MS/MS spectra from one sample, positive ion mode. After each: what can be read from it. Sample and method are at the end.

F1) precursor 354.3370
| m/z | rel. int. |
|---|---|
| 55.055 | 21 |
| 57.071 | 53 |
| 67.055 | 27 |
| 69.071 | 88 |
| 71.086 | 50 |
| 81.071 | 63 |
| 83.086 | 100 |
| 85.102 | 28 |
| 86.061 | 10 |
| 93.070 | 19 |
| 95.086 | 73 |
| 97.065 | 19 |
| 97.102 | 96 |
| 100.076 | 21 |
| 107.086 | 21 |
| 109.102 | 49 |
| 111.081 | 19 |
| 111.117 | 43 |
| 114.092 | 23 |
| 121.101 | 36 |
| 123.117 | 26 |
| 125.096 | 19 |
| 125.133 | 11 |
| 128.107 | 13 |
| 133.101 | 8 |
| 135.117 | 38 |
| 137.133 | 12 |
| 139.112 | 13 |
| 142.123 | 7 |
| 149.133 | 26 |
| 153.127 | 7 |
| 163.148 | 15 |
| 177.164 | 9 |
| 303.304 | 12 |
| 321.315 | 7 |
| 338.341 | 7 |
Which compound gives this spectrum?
By mass alone: 149.133 C11H17+, 142.123 C8H16NO+, 137.133 C10H17+, 135.117 C10H15+, 128.107 C7H14NO+, 125.133 C9H17+, 125.096 C8H13O+, 123.117 C9H15+, 121.101 C9H13+, 114.092 C6H12NO+, 111.117 C8H15+, 111.081 C7H11O+, 109.102 C8H13+, 107.086 C8H11+, 100.076 C5H10NO+, 97.102 C7H13+, 97.065 C6H9O+, 95.086 C7H11+, 93.070 C7H9+, 86.061 C4H8NO+, 85.102 C6H13+, 83.086 C6H11+, 81.071 C6H9+, 71.086 C5H11+, 69.071 C5H9+, 67.055 C5H7+. tR 46.9 min.

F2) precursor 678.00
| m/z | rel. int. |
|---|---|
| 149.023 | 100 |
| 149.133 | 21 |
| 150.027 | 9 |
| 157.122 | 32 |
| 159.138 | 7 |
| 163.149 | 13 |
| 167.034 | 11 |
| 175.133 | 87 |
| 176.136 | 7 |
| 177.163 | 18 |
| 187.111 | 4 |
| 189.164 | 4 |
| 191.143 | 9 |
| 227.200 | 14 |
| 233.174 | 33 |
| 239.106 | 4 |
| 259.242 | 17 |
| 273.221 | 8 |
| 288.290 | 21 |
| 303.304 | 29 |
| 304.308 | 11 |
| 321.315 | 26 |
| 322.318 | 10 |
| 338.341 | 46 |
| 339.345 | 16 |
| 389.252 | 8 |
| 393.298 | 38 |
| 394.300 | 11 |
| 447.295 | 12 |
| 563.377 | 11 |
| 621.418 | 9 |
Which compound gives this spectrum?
By mass alone: 163.149 C12H19+, 149.133 C11H17+. tR 46.9 min.

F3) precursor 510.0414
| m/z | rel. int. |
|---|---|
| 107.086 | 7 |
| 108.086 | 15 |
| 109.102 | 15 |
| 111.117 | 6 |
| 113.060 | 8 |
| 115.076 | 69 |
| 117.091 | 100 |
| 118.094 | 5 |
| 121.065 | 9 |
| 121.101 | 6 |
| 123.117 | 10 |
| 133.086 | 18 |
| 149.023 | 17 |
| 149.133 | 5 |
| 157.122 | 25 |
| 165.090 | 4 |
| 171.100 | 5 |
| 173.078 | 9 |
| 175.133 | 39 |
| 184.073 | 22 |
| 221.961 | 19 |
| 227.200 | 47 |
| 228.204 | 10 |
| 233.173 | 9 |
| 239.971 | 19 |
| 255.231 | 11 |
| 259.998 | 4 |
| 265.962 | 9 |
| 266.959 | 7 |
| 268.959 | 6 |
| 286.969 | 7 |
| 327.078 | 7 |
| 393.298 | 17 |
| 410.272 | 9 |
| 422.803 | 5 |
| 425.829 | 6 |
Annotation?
By mass alone: 123.117 C9H15+, 121.101 C9H13+, 121.065 C8H9O+, 117.091 C6H13O2+, 115.076 C6H11O2+, 113.060 C6H9O2+, 111.117 C8H15+, 109.102 C8H13+, 107.086 C8H11+. tR 46.8 min.

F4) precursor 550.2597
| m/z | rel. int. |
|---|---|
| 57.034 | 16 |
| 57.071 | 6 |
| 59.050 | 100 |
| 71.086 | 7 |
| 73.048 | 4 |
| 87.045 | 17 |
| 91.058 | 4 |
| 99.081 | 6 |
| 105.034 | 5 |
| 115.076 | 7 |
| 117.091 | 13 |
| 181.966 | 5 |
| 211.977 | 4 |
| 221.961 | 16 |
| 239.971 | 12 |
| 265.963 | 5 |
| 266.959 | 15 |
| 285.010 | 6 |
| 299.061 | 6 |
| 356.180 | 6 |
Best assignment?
By mass alone: 117.091 C6H13O2+, 115.076 C6H11O2+, 99.081 C6H11O+, 87.045 C4H7O2+, 71.086 C5H11+, 59.050 C3H7O+. tR 46.9 min.

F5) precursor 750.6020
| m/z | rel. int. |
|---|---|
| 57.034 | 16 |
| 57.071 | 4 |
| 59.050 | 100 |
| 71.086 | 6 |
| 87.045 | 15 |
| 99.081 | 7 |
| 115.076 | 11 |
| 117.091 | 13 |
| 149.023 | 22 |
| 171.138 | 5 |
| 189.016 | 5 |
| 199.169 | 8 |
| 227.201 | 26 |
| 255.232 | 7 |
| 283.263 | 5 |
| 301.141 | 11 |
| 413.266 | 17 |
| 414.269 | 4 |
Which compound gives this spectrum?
By mass alone: 117.091 C6H13O2+, 115.076 C6H11O2+, 99.081 C6H11O+, 87.045 C4H7O2+, 71.086 C5H11+, 59.050 C3H7O+. tR 46.9 min.

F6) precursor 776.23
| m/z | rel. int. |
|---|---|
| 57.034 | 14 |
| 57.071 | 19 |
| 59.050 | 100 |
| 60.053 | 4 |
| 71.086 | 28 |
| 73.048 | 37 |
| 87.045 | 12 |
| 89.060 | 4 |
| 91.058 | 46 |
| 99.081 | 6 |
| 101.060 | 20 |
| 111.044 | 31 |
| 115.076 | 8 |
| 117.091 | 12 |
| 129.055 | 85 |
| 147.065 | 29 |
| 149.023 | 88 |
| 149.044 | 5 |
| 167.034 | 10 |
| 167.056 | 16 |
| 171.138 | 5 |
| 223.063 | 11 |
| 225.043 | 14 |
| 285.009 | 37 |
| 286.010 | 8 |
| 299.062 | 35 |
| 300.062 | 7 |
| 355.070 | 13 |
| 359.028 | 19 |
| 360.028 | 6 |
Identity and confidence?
Likely siloxane background ion. A better scan would help confirm this. tR 46.8 min.

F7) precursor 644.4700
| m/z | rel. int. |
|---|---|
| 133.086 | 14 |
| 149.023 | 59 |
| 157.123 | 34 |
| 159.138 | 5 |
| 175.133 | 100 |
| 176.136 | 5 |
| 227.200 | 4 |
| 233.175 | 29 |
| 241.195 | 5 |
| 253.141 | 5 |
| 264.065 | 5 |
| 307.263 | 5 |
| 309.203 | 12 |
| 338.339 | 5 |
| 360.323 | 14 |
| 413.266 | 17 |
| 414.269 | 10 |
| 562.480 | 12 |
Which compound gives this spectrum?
By mass alone: 157.123 C9H17O2+. tR 46.8 min.

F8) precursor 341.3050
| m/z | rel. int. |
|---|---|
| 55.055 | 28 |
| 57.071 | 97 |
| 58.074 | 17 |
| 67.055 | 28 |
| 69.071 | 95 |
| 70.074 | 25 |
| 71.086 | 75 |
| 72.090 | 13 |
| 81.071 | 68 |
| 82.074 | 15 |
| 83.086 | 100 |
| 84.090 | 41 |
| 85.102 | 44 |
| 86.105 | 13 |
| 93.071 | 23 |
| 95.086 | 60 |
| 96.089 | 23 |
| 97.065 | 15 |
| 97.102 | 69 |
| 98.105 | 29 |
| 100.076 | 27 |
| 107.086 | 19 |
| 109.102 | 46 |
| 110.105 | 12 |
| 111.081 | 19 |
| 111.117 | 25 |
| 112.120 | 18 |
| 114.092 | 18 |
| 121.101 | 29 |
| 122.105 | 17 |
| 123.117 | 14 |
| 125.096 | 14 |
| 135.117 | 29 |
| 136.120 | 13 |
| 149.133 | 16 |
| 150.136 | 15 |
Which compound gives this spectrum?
By mass alone: 135.117 C10H15+, 125.096 C8H13O+, 121.101 C9H13+, 114.092 C6H12NO+, 111.117 C8H15+, 111.081 C7H11O+, 109.102 C8H13+, 107.086 C8H11+, 100.076 C5H10NO+, 97.102 C7H13+, 97.065 C6H9O+, 95.086 C7H11+, 93.071 C7H9+, 85.102 C6H13+, 83.086 C6H11+, 81.071 C6H9+, 71.086 C5H11+, 69.071 C5H9+, 67.055 C5H7+. tR 46.9 min.

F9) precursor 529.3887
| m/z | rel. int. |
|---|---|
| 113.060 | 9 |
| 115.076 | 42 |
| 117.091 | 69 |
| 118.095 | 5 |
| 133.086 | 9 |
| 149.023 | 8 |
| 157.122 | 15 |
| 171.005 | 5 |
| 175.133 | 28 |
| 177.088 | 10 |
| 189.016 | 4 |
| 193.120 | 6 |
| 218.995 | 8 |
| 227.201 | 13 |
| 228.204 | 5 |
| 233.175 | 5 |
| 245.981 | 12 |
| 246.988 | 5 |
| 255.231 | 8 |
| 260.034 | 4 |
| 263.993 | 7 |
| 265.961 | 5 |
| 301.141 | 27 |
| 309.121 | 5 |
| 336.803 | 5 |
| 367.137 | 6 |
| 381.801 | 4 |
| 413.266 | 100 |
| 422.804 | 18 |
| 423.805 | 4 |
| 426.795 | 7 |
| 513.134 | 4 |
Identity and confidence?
By mass alone: 117.091 C6H13O2+, 115.076 C6H11O2+, 113.060 C6H9O2+. tR 46.9 min.

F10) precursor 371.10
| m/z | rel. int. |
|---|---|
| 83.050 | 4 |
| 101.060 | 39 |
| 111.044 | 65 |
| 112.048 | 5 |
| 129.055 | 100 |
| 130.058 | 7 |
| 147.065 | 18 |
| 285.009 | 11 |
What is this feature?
By mass alone: 111.044 C6H7O2+, 101.060 C5H9O2+. tR 46.9 min.

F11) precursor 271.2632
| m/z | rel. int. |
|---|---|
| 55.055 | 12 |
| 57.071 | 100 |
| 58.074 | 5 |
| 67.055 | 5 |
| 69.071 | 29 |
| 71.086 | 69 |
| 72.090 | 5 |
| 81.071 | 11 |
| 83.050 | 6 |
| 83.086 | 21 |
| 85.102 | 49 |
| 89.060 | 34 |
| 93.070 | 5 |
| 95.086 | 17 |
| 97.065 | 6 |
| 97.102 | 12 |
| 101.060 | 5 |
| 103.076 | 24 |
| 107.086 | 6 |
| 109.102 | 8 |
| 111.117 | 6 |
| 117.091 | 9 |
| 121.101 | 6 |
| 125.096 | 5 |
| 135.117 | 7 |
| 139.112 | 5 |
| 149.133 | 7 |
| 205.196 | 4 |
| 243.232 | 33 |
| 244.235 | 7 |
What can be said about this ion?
By mass alone: 117.091 C6H13O2+, 111.117 C8H15+, 103.076 C5H11O2+, 101.060 C5H9O2+, 97.102 C7H13+, 89.060 C4H9O2+, 85.102 C6H13+, 83.086 C6H11+, 71.086 C5H11+, 69.071 C5H9+, 67.055 C5H7+. tR 46.8 min.

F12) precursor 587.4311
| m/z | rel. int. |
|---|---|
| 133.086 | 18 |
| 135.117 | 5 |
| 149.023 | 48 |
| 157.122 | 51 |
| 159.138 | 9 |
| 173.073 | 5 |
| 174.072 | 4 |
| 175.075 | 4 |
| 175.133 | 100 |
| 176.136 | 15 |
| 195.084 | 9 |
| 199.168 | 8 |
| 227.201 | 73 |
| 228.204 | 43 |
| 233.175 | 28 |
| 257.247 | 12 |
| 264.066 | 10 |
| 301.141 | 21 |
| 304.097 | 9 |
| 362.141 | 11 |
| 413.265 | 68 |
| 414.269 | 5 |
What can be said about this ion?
By mass alone: 135.117 C10H15+. tR 46.9 min.

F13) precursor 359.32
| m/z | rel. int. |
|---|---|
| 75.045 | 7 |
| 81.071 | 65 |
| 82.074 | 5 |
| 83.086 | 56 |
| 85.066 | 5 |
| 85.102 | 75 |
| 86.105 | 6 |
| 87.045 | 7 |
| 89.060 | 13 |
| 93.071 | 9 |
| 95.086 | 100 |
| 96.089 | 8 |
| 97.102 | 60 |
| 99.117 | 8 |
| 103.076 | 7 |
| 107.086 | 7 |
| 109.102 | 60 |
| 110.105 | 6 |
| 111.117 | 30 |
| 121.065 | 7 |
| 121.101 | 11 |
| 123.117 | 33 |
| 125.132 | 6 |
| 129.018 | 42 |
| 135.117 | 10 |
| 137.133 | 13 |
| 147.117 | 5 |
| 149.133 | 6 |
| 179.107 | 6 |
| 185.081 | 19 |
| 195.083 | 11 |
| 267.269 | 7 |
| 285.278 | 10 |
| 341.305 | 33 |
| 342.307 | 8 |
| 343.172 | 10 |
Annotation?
By mass alone: 149.133 C11H17+, 137.133 C10H17+, 135.117 C10H15+, 123.117 C9H15+, 121.101 C9H13+, 121.065 C8H9O+, 111.117 C8H15+, 109.102 C8H13+, 107.086 C8H11+, 103.076 C5H11O2+, 99.117 C7H15+, 97.102 C7H13+, 95.086 C7H11+, 93.071 C7H9+, 89.060 C4H9O2+, 87.045 C4H7O2+, 85.102 C6H13+, 85.066 C5H9O+, 83.086 C6H11+, 81.071 C6H9+, 75.045 C3H7O2+. tR 46.9 min.

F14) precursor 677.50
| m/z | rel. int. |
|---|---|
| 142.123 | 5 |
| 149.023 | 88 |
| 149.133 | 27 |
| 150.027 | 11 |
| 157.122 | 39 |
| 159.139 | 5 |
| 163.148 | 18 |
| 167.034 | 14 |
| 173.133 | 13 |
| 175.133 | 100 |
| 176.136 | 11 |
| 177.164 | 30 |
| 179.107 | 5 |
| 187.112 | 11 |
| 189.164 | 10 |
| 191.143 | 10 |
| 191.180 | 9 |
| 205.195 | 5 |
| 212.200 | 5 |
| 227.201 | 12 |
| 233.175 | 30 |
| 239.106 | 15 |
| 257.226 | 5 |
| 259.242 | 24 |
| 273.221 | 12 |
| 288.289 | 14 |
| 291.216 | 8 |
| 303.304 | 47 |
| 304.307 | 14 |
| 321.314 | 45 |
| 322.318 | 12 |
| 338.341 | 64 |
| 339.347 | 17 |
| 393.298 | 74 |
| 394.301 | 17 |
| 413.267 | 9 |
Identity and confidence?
By mass alone: 173.133 C13H17+, 159.139 C9H19O2+, 149.133 C11H17+. tR 46.8 min.

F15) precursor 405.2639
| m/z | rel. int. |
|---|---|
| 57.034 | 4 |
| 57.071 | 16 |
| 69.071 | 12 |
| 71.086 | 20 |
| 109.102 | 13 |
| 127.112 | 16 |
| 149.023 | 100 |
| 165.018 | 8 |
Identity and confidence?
By mass alone: 127.112 C8H15O+, 109.102 C8H13+, 71.086 C5H11+, 69.071 C5H9+. tR 46.9 min.

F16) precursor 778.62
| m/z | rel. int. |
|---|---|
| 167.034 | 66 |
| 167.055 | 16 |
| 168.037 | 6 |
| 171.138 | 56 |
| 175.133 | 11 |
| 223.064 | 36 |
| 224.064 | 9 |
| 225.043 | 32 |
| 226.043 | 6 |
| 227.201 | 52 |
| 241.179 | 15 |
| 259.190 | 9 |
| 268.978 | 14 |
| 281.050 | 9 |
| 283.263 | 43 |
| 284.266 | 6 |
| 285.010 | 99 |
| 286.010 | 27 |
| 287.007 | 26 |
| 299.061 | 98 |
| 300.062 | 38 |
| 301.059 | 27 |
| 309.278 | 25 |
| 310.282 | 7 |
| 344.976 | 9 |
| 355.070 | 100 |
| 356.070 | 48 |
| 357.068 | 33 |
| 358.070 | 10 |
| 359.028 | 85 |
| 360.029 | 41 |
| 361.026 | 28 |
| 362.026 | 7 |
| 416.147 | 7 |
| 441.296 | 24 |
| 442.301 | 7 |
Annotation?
Likely siloxane background ion. tR 46.8 min.

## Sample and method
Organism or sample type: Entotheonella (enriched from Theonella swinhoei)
Instrument: Q Exactive
Study: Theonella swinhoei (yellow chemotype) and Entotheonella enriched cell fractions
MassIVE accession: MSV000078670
